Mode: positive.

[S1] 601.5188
93.0698: 7.8 <C7H9+>, 95.0854: 34.3 <C7H11+>, 97.1010: 10.4 <C7H13+>, 107.0855: 7.5 <C8H11+>, 109.1012: 25.3 <C8H13+>, 111.1168: 4.9 <C8H15+>, 119.0856: 3.7 <C9H11+>, 121.1013: 17.9 <C9H13+>, 123.1170: 15.2 <C9H15+>, 133.1014: 5.3 <C10H13+>, 135.1171: 16.4 <C10H15+>, 137.1328: 8.5 <C10H17+>, 147.1172: 4.6 <C11H15+>, 149.1327: 10.5 <C11H17+>, 151.1484: 5.1 <C11H19+>, 161.1328: 5.3 <C12H17+>, 163.1484: 7.2 <C12H19+>, 165.1641: 3.2 <C12H21+>, 175.1485: 5.4 <C13H19+>, 189.1641: 2.9 <C14H21+>, 245.2270: 6.2 <C18H29+>, 247.2424: 5.4 <C18H31+>, 263.2375: 17.7 <C18H31O+>, 265.2530: 8.8 <C18H33O+>, 509.4725: 3.4 <C36H61O+ (C3H8O3 lost)>, 527.4836: 12.7 <C36H63O2+ (C3H6O2 lost)>, 545.4940: 19.1 <C36H65O3+ (C3H4O lost)>, 601.5200: 100.0 <C39H69O4+ (precursor)>
Assignment: Tentative composition C39H69O4+. Estimated probability 0.85. Retention 1349 s.

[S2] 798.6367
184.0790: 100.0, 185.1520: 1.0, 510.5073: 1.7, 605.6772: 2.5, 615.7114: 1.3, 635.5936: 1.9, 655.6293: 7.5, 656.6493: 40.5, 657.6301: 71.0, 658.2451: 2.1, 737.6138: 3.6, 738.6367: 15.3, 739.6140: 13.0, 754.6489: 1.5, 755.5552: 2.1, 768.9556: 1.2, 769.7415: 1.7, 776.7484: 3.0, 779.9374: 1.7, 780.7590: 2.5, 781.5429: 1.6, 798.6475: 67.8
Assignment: Tentative composition C46H89NO7P+. Retention 1347 s.

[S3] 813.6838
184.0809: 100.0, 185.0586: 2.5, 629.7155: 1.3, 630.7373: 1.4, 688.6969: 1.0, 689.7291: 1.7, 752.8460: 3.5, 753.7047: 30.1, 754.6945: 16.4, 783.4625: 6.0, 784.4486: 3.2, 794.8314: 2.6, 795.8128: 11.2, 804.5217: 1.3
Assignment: The ion is C47H94N2O6P+. This scan alone may not settle the call. Retention 1360 s.

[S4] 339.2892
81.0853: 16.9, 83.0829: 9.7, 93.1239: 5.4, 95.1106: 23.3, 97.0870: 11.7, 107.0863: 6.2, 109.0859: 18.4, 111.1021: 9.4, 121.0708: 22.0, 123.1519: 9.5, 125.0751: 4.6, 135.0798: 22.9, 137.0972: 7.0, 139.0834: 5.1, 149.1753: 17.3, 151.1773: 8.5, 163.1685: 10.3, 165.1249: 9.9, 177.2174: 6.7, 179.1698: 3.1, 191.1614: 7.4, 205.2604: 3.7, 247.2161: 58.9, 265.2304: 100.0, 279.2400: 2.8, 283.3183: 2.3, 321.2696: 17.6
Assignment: The ion is C21H39O3+. This scan alone may not settle the call. Retention 1352 s.

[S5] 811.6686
184.0286: 100.0 <C8H9O3P+•>, 627.5405: 1.6, 750.7272: 2.3, 751.6530: 26.1, 752.6371: 13.3, 793.7274: 20.3
Assignment: Tentative composition C47H92N2O6P+. This scan alone may not settle the call. Estimated probability 0.69. Retention 1349 s.

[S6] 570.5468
93.0697: 3.0 <C7H9+>, 95.0854: 23.1 <C7H11+>, 96.0918: 2.8, 97.1013: 6.0 <C7H13+>, 107.0855: 2.9 <C8H11+>, 109.1012: 14.6 <C8H13+>, 110.1077: 2.3, 111.0803: 1.3 <C7H11O+>, 111.1173: 3.7 <C8H15+>, 121.1013: 11.6 <C9H13+>, 123.1170: 7.6 <C9H15+>, 125.1329: 1.7 <C9H17+>, 135.1171: 11.5 <C10H15+>, 137.1328: 3.7 <C10H17+>, 139.1118: 1.8 <C9H15O+>, 149.1327: 5.3 <C11H17+>, 151.1482: 2.1 <C11H19+>, 153.1276: 1.2 <C10H17O+>, 158.1923: 1.9, 163.1483: 1.8 <C12H19+>, 172.2081: 2.2, 207.2107: 2.3 <C15H27+>, 225.2217: 14.5 <C15H29O+>, 254.2865: 7.6, 271.2915: 1.4, 272.2968: 14.6, 299.2586: 2.2 <C18H35O3+>, 570.5479: 100.0 <C35H72NO4+ (precursor)>
Assignment: Tentative composition C35H72NO4+. This scan alone may not settle the call. Estimated probability 0.76. Retention 1363 s.

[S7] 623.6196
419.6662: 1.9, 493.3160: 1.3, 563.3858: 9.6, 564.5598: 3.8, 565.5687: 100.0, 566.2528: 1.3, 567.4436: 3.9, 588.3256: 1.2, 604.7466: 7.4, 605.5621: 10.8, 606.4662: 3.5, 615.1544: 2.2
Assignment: Reads as inorganic or metal-containing ion. This scan alone may not settle the call. Estimated probability 0.78. Retention 1371 s.

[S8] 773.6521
184.0362: 100.0 <C4H11NO5P+>, 369.2731: 1.1, 631.6963: 6.7, 632.6463: 42.6, 649.6223: 1.5, 713.5779: 1.0, 755.6666: 19.6
Assignment: A weak lead: PE-Cer 42:1;O2, C44H89N2O6P, [M+H]+. This scan alone may not settle the call. Estimated probability 0.67. Retention 1348 s.

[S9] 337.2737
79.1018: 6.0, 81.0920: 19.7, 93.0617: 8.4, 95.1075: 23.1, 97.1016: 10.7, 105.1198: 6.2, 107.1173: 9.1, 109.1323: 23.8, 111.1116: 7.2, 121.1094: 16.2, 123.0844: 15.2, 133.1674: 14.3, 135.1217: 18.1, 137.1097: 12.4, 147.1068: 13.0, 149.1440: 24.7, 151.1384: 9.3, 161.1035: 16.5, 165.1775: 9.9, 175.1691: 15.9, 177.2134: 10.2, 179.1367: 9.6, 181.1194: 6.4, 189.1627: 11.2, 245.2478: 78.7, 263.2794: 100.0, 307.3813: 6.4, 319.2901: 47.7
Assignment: Tentative composition C21H37O3+. Retention 1352 s.

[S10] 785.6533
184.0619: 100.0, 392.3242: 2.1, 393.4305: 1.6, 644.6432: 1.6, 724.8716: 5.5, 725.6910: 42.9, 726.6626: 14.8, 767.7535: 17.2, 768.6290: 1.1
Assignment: Tentative composition C45H90N2O6P+. This scan alone may not settle the call. Retention 1354 s.

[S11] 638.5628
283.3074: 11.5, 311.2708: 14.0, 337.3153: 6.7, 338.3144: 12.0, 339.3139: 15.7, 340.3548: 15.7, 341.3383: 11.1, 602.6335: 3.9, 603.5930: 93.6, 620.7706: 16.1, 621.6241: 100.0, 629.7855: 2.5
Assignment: Tentative composition C39H74NO5+. What was isolated is the M+2 isotope of that ion. Retention 1354 s.

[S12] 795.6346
146.9822: 17.6 <C2H5NaO4P+>, 184.0737: 1.1, 572.5780: 3.3, 573.5815: 1.0, 590.5905: 2.4, 612.5703: 100.0, 613.5743: 31.5, 736.5634: 35.4 <C41H80NNaO6P+ (C3H9N lost)>, 737.5671: 12.4, 795.6377: 2.3 <C44H89N2NaO6P+ (precursor)>
Assignment: Ion C44H89N2NaO6P+, likely [M+Na]+ of C44H89N2O6P; structure open. Likely class: Sphingolipids. Estimated probability 0.78. Retention 1362 s.

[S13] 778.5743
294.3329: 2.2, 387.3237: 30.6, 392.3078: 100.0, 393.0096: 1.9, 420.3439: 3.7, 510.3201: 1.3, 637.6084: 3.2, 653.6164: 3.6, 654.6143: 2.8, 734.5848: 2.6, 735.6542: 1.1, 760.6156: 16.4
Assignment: The ion is C45H81NO7P+. Likely class: Glycerophospholipids. This scan alone may not settle the call. Estimated probability 0.98. Retention 1344 s.

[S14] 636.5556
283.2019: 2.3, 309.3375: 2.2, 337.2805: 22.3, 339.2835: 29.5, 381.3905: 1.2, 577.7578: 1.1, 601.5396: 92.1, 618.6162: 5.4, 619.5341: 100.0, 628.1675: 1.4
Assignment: Tentative composition C39H74NO5+. This scan alone may not settle the call. Retention 1359 s.

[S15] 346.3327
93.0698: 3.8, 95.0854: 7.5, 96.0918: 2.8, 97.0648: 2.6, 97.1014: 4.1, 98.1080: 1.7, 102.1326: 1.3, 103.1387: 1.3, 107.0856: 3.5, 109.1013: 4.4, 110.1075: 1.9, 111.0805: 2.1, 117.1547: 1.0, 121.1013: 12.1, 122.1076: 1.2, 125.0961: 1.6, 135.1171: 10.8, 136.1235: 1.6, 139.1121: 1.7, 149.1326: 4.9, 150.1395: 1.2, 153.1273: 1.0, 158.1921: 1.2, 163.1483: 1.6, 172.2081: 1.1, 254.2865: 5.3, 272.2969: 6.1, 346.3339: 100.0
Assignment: Fragments with one fitting formula: 139.1121 C9H15O+, 135.1171 C10H15+, 125.0961 C8H13O+, 121.1013 C9H13+, 111.0805 C7H11O+, 109.1013 C8H13+, 107.0856 C8H11+, 97.1014 C7H13+, 97.0648 C6H9O+, 95.0854 C7H11+, 93.0698 C7H9+. Candidate ion formulas, none certain: C20H44NO3+, score 0.15. Retention 1364 s.

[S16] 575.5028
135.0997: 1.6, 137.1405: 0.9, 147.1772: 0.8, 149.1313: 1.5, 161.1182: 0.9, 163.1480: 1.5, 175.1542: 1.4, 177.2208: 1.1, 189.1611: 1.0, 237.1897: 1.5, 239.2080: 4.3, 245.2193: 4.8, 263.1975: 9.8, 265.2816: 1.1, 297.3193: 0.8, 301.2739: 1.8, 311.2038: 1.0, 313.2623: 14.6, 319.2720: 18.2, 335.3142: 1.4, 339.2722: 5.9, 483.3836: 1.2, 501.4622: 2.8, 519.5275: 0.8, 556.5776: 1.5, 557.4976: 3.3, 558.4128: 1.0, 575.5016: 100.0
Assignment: Tentative composition C37H67O4+. This scan alone may not settle the call. Retention 1347 s.

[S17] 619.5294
95.0854: 19.9 <C7H11+>, 97.1011: 13.2 <C7H13+>, 107.0855: 5.8 <C8H11+>, 109.1012: 16.9 <C8H13+>, 111.1168: 8.2 <C8H15+>, 119.0857: 5.1 <C9H11+>, 121.1014: 12.9 <C9H13+>, 123.1170: 13.2 <C9H15+>, 133.1013: 6.2 <C10H13+>, 135.1171: 12.9 <C10H15+>, 137.1328: 7.2 <C10H17+>, 147.1172: 7.2 <C11H15+>, 149.1328: 8.9 <C11H17+>, 151.1482: 5.0 <C11H19+>, 161.1328: 6.9 <C12H17+>, 163.1483: 6.6 <C12H19+>, 175.1485: 5.7 <C13H19+>, 189.1641: 4.7 <C14H21+>, 245.2269: 5.2 <C18H29+>, 263.2374: 9.1 <C18H31O+>, 291.2687: 4.6 <C20H35O+>, 337.2746: 8.6 <C21H37O3+>, 339.2896: 7.7 <C21H39O3+>, 509.4723: 8.8 <C36H61O+ (C3H10O4 lost)>, 527.4834: 57.7 <C36H63O2+ (C3H8O3 lost)>, 545.4938: 60.4 <C36H65O3+ (C3H6O2 lost)>, 601.5200: 45.8 <C39H69O4+ (H2O lost)>, 619.5304: 100.0 <C39H71O5+ (precursor)>
Assignment: Ion C39H71O5+, likely [M+H]+ of C39H70O5; structure open. Estimated probability 0.85. Retention 1352 s.

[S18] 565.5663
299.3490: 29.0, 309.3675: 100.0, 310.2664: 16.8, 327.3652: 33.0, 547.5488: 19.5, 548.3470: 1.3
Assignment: The ion is C36H73N2O2+. This scan alone may not settle the call. Some main peaks are unassigned, so the spectrum may be mixed. Retention 1369 s.

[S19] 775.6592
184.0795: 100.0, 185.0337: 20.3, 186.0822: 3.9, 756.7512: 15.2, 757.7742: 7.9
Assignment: Tentative composition C44H90N2O6P+. What was isolated is the M+2 isotope of that ion. Retention 1361 s.

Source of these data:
Organism or sample type: Homo sapiens
MS platform: LTQ Velos ETD
Material: blood plasma
Method: LC-MS/MS lipidomics positive mode
Clinical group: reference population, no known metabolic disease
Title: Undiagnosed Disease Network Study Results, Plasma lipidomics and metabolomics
